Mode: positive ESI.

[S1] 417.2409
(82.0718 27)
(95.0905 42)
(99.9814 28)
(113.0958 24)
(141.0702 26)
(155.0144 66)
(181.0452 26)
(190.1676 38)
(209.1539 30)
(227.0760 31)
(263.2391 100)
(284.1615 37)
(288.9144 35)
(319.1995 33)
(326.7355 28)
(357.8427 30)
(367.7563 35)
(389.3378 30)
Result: Best ion formula, uncertain: C21H38O6P+. A better scan would help confirm this. Some main peaks are unassigned, so the spectrum may be mixed. Retention time: 8.3 min.

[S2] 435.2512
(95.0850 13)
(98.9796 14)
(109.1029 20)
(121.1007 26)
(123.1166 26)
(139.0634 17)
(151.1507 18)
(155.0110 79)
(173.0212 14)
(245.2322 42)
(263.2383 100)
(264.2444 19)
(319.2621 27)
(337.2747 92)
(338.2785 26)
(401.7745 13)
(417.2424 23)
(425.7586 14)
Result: Mass differences fit H2O to 417.2424, H3PO4 to 337.2747. Assigned ions: 337.2747 C21H37O3+, 263.2383 C18H31O+, 155.0110 C3H8O5P+. Likely the lipid LPA 18:2 (C21H39O7P, [M+H]+). Estimated probability 0.75. Retention time: 8.3 min.

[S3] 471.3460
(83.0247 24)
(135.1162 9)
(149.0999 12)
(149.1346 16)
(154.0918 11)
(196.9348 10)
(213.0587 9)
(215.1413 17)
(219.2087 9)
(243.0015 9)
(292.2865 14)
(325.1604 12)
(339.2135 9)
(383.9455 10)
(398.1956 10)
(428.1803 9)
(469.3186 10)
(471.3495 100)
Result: Best ion formula, uncertain: C30H47O4+. A better scan would help confirm this. Retention time: 8.3 min.

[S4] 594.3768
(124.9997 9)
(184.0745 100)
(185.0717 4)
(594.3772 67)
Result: Assigned ions: 184.0745 C5H15NO4P+, 124.9997 C2H6O4P+. Tentatively the lipid PC 21:1;O (C29H56NO9P, [M+H]+). Estimated probability 0.53. Retention time: 8.4 min.

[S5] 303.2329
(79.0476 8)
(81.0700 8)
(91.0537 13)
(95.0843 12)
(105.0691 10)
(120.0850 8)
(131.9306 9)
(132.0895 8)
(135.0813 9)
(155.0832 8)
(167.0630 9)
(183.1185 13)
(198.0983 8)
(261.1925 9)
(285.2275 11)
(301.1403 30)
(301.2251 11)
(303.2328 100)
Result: Fragments: 135.0813 C9H11O+, 91.0537 C7H7+, 81.0700 C6H9+. Best ion formula, uncertain: C20H31O2+. Retention time: 8.4 min.

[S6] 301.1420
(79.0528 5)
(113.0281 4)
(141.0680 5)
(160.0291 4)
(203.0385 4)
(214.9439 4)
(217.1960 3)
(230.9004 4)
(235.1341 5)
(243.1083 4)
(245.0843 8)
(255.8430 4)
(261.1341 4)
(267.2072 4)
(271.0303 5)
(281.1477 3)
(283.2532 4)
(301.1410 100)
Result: Best ion formula, uncertain: C16H22NaO4+. A better scan would help confirm this. Retention time: 8.4 min.

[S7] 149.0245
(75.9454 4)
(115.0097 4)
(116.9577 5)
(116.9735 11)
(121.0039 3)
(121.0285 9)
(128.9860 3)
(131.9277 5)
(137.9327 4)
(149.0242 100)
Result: Likely inorganic or metal-containing ion. Estimated probability 0.65. Retention time: 8.4 min.

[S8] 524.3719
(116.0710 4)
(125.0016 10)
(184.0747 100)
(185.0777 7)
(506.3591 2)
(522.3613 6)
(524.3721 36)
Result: Composition C26H55NO7P+; not identified further. A better scan would help confirm this. Estimated probability 0.97. Retention time: 8.5 min.

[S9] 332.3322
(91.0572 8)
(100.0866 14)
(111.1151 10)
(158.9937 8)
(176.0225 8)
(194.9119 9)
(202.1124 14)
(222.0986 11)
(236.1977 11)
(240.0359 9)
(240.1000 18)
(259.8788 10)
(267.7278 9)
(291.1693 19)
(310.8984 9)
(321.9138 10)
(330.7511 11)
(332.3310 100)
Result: Best ion formula, uncertain: C23H42N+. A better scan would help confirm this. Some main peaks are unassigned, so the spectrum may be mixed. Retention time: 8.5 min.

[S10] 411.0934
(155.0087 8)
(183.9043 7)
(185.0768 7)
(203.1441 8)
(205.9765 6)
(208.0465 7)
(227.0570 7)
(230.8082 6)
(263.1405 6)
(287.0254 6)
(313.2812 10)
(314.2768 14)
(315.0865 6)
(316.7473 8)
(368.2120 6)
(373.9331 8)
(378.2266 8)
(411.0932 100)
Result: Best ion formula, uncertain: C20H15F3N2NaO3+. Another ion of the same compound would help confirm this. Retention time: 8.5 min.

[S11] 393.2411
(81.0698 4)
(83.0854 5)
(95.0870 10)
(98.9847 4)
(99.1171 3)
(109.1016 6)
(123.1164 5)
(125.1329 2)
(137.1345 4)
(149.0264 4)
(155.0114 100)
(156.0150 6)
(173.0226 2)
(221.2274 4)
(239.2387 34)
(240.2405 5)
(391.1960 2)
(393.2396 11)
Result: Assigned ions: 239.2387 C16H31O+, 155.0114 C3H8O5P+, 123.1164 C9H15+, 109.1016 C8H13+, 83.0854 C6H11+, 81.0698 C6H9+. Best ion formula, uncertain: C19H38O6P+. Estimated probability 0.86. Retention time: 8.6 min.
Candidates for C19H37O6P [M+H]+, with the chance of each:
- CPA(16:0/0:0), CCCCCCCCCCCCCCCC(=O)OCC1COP(=O)(O)O1 (44%)
- other (56%)

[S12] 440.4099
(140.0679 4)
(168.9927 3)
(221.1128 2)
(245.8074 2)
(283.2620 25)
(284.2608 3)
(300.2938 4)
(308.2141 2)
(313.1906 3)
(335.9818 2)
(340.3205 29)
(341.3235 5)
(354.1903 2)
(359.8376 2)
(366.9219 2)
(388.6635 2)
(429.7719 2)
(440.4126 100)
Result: Best ion formula, uncertain: C27H54NO3+. Retention time: 8.7 min.

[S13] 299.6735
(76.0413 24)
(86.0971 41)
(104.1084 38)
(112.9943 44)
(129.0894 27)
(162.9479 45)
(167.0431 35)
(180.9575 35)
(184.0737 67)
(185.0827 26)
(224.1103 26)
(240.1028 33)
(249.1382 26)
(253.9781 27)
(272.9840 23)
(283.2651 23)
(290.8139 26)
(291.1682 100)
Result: Small ions: 86.0971 C5H12N+. No formula scored well. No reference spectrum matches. Retention time: 8.7 min.

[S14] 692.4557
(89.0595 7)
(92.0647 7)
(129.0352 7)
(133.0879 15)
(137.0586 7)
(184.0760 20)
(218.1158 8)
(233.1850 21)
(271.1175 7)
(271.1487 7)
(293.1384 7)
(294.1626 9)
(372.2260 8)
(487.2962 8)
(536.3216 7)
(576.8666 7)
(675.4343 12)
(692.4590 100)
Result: Mass differences fit NH3 to 675.4343. Small ions: 89.0595 C4H9O2+. No formula scored well. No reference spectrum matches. Retention time: 8.8 min.

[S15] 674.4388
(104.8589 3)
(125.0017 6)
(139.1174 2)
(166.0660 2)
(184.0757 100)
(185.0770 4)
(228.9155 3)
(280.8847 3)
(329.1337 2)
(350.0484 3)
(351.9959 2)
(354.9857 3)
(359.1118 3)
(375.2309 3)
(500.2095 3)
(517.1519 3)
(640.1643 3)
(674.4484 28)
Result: Best ion formula, uncertain: C35H65NO9P+. Likely class: Glycerophospholipids. A better scan would help confirm this. Estimated probability 0.88. Retention time: 8.8 min.

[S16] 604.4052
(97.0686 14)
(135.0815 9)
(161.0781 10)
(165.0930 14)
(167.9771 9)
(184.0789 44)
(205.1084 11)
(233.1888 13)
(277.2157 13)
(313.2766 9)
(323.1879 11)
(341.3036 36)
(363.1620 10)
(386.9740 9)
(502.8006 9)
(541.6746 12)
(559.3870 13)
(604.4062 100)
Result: Mass differences fit CH3NO to 559.3870. Small ions: 135.0815 C9H11O+. No formula scored well. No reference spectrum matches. Retention time: 8.9 min.

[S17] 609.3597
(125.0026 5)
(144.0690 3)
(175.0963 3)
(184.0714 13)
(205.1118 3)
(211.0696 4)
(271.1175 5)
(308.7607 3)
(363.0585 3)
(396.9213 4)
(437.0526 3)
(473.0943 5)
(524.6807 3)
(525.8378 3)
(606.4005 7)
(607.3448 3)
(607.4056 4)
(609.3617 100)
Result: No formula scored well. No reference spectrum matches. Retention time: 8.9 min.

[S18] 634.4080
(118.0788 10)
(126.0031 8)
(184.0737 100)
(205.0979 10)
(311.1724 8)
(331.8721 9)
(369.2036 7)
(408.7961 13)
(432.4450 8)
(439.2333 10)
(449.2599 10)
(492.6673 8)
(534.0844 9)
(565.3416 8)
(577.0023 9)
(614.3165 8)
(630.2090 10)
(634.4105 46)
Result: Fragment formulas: 369.2036 C16H34O7P+, 184.0737 C5H15NO4P+, 126.0031 CH4NO6+. Best ion formula, uncertain: C32H61NO9P+. Estimated probability 0.71. Retention time: 8.9 min.

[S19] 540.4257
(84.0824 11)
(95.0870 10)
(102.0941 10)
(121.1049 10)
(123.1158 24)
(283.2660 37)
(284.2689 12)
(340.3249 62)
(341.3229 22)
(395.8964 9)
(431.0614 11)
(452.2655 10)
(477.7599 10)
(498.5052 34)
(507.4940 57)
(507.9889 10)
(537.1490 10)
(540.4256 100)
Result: Best ion formula, uncertain: C31H58NO6+. A better scan would help confirm this. Some main peaks are unassigned, so the spectrum may be mixed. Retention time: 8.9 min.

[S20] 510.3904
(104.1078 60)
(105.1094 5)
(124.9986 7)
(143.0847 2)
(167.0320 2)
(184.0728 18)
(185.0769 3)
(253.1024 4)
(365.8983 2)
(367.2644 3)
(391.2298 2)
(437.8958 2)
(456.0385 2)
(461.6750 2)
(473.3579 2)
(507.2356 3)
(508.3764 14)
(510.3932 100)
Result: Assigned ions: 367.2644 C18H40O5P+, 104.1078 C5H14NO+. Tentatively the lipid LPC O-18:0 (C26H56NO6P, [M+H]+). Estimated probability 0.58. Retention time: 8.9 min.

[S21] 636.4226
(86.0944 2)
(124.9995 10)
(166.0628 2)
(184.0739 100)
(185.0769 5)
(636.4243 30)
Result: Peaks explained: 184.0739 C5H15NO4P+, 124.9995 C2H6O4P+. Ion C32H63NO9P+, likely [M+H]+ of C32H62NO9P; structure open. Likely class: Glycerophospholipids. Estimated probability 0.81. Retention time: 9.0 min.

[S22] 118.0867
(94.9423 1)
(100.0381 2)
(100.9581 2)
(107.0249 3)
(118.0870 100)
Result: Best ion formula, uncertain: C5H12NO2+. Retention time: 9.0 min.

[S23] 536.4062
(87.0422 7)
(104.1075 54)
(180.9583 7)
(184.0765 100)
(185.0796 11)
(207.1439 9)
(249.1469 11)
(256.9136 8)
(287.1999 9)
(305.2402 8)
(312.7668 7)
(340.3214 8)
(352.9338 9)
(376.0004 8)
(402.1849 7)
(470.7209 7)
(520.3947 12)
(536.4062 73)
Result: Small ions: 104.1075 C5H14NO+. Candidate ion formulas, none certain: C30H54N3O5+, score 0.09. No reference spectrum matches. Retention time: 9.1 min.

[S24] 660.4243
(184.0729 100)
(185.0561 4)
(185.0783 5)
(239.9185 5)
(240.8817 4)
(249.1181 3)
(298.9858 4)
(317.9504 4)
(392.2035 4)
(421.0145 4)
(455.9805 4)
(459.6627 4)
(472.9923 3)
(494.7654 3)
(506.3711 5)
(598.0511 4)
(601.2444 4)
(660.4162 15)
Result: Best ion formula, uncertain: C34H63NO9P+. Estimated probability 0.75. Retention time: 9.2 min.

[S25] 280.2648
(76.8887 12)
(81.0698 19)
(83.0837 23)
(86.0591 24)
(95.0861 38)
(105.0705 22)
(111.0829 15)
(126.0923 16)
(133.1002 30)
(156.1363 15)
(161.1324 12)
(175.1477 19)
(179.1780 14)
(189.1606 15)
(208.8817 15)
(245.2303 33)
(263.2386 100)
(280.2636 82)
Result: Mass differences fit NH3 to 263.2386. Main product ions: 263.2386 C18H31O+, 105.0705 C8H9+, 95.0861 C7H11+. Tentatively the lipid FA 18:2 amide (C18H33NO, [M+H]+). Retention time: 9.2 min.

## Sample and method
Source: Homo sapiens
Mass spectrometer: maXis 4G
Preparation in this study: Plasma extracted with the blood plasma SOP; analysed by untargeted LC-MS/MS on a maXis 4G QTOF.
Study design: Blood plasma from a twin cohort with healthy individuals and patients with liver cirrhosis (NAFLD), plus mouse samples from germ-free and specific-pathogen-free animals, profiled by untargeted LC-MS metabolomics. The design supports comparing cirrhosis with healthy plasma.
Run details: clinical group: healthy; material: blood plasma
Data set: Nobel twin study blood plasma
